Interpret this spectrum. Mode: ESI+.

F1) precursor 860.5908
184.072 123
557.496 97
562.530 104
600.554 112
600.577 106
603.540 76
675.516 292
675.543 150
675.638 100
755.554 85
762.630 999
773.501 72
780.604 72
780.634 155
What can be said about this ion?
Tentatively the lipid SHexCer 40:3;O2 (C46H85NO11S, [M+H]+). RT = 5.7 min.
Annotated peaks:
184.072 = C9H12O4+•
600.577 = C37H78NO2S+
755.554 = C43H79O8S+
762.630 = C46H84NO7+ (loss of H2O4S)
780.634 = C46H86NO8+ (loss of SO3)

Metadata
Organism or sample type: Mus musculus
Study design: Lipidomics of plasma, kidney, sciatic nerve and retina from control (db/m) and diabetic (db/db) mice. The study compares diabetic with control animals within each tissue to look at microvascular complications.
Health: control
Enos background: +/+
Genotype: db/m
Material: sciatic nerve
Project: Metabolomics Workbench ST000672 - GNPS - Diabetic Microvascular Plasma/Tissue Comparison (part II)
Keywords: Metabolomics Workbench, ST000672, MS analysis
